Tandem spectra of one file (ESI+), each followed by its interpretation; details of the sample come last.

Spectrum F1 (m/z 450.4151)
57.0705:16[C4H9+] 71.0863:6[C5H11+] 74.0970:100 89.0602:53 133.0860:21 239.1482:10 303.3351:6
Interpretation: Tentative composition C25H56NO5+. RT 10.5 min.

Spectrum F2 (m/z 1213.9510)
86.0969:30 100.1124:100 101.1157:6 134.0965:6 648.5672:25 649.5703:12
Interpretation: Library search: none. No formula scored well. By mass alone: 134.0965 C9H12N+, 100.1124 C6H14N+, 86.0969 C5H12N+. Often a marker: 86.0969 (leucine or isoleucine immonium); isomers are possible. RT 10.6 min.

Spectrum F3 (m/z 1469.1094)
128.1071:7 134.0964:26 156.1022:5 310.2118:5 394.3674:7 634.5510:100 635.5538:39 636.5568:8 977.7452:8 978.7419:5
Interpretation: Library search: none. No formula scored well. By mass alone: 134.0964 C9H12N+, 128.1071 C7H14NO+. RT 10.6 min.

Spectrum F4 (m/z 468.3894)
57.0705:6[C4H9+] 71.0861:5[C5H11+] 74.0970:31 89.0602:100 90.0636:5 133.0861:49 177.1121:11 283.1752:10[C12H27O7+]
Interpretation: Tentative composition C24H54NO7+. RT 10.6 min.

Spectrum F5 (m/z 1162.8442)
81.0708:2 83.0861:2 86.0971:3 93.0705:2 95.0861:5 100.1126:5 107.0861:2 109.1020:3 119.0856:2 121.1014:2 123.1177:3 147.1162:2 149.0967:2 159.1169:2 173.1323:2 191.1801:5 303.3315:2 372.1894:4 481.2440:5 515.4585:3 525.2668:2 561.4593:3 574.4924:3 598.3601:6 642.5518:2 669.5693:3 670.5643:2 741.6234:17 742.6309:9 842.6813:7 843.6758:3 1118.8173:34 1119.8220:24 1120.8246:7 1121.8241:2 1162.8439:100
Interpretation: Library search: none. No formula scored well. By mass alone: 159.1169 C12H15+, 149.0967 C10H13O+, 121.1014 C9H13+, 119.0856 C9H11+, 107.0861 C8H11+, 100.1126 C6H14N+, 95.0861 C7H11+, 93.0705 C7H9+, 86.0971 C5H12N+, 83.0861 C6H11+. RT 10.6 min.

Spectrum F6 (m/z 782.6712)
57.0341:10[C3H5O+] 57.0706:100[C4H9+] 58.0738:4 59.0498:71[C3H7O+] 60.0450:4 69.0704:9[C5H9+] 71.0861:94[C5H11+] 72.0894:5 74.0970:75 81.0702:8[C6H9+] 83.0861:9[C6H11+] 85.1016:62[C6H13+] 86.1049:5 95.0856:7[C7H11+] 97.1015:10[C7H13+] 99.1170:6[C7H15+] 111.1171:6[C8H15+] 113.1327:5[C8H17+] 117.0912:15[C6H13O2+] 303.3380:6 694.5851:4[C38H80NO9+ loss of C5H12O]
Interpretation: Tentative composition C43H92NO10+. RT 10.6 min.

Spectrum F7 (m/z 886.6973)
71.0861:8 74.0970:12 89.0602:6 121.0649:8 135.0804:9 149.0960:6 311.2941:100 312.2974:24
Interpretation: C50H96NO11+; most likely C50H92O11 as [M+NH4]+. No structure assigned. RT 10.6 min.

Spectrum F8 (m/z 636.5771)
55.0549:4[C4H7+] 57.0340:4[C3H5O+] 57.0706:96[C4H9+] 59.0498:52[C3H7O+] 69.0706:8[C5H9+] 71.0861:100[C5H11+] 74.0970:62 81.0705:7[C6H9+] 83.0859:7[C6H11+] 85.1017:56[C6H13+] 89.0599:7 95.0859:8[C7H11+] 97.1016:11[C7H13+] 99.1169:12[C7H15+] 111.1173:6[C8H15+] 113.1326:6[C8H17+] 117.0911:14[C6H13O2+] 282.2807:5[C18H36NO+] 311.2957:6[C20H39O2+] 348.3490:4
Interpretation: Tentative composition C36H78NO7+. RT 10.6 min.

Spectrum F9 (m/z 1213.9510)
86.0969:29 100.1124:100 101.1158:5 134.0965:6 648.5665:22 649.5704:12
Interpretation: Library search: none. No formula scored well. By mass alone: 134.0965 C9H12N+, 100.1124 C6H14N+, 86.0969 C5H12N+. Often a marker: 86.0969 (leucine or isoleucine immonium); isomers are possible. RT 10.7 min.

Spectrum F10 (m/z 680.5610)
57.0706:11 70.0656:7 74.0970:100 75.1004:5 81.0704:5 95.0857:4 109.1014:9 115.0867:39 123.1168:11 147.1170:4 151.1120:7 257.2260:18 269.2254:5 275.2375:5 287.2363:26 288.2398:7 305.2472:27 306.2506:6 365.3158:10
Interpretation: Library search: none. No formula scored well. By mass alone: 151.1120 C10H15O+, 123.1168 C9H15+, 115.0867 C5H11N2O+, 109.1014 C8H13+, 81.0704 C6H9+, 74.0970 C4H12N+, 70.0656 C4H8N+. RT 10.7 min.

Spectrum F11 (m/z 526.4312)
74.0970:14 87.0443:4[C4H7O2+] 89.0601:100 133.0859:48 134.0890:4 177.1116:9 327.1978:6
Interpretation: [M+NH4]+ of C27H56O8; a weak lead is CCCCCCCCCCCCCOCCOCCOCCOCCOCCOCCOCCO or something close to it. RT 10.7 min.
Possible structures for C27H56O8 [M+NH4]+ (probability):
CCCCCCCCCCCCCOCCOCCOCCOCCOCCOCCOCCO (0.39)
CC(C)CCCCCCCCCCOCCOCCOCCOCCOCCOCCOCCO (0.04)
something else (0.57)

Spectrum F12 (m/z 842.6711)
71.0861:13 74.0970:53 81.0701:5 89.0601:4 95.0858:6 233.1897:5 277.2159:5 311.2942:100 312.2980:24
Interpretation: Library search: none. No formula scored well. By mass alone: 95.0858 C7H11+, 74.0970 C4H12N+, 71.0861 C5H11+. RT 10.7 min.

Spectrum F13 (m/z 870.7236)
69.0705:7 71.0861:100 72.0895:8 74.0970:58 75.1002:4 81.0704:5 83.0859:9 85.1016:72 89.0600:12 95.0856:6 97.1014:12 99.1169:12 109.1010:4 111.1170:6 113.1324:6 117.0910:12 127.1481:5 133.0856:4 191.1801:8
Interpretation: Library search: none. No formula scored well. By mass alone: 117.0910 C6H13O2+, 113.1324 C8H17+, 111.1170 C8H15+, 99.1169 C7H15+, 97.1014 C7H13+, 95.0856 C7H11+, 89.0600 C4H9O2+, 85.1016 C6H13+, 83.0859 C6H11+, 81.0704 C6H9+, 74.0970 C4H12N+, 71.0861 C5H11+, 69.0705 C5H9+. RT 10.7 min.

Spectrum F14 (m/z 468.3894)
57.0706:5[C4H9+] 71.0861:5[C5H11+] 74.0970:28 89.0602:100 90.0634:4 133.0858:43 177.1117:11 283.1744:12 303.3222:5
Interpretation: Tentative composition C24H54NO7+. RT 10.7 min.

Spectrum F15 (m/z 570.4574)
57.0704:4[C4H9+] 71.0862:4[C5H11+] 74.0970:13 87.0444:5[C4H7O2+] 89.0602:100[C4H9O2+] 90.0633:5 133.0860:49[C6H13O3+] 177.1125:13[C8H17O4+] 217.8950:11
Interpretation: C29H64NO9+; most likely C29H60O9 as [M+NH4]+. No structure assigned. RT 10.7 min.
Possible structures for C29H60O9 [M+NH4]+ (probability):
CCCCCCCCCCCCCOCCOCCOCCOCCOCCOCCOCCOCCO (0.19)
something else (0.81)

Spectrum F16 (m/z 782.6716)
55.0550:4[C4H7+] 57.0342:8[C3H5O+] 57.0706:100[C4H9+] 58.0739:5 59.0498:79[C3H7O+] 69.0705:9[C5H9+] 71.0861:100[C5H11+] 72.0894:5 74.0970:29 83.0860:10[C6H11+] 85.1017:62[C6H13+] 86.1050:4 97.1016:14[C7H13+] 99.1172:9[C7H15+] 101.0963:5[C6H13O+] 111.1174:6[C8H15+] 113.1324:5[C8H17+] 117.0912:16[C6H13O2+]
Interpretation: Tentative composition C43H92NO10+. RT 10.7 min.

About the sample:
Acquired on: Q Exactive HF
Run type: blank
Title: Tuebingen Forest Soil Meta-Metabolome
Keywords: Soil, Meta-Metabolome
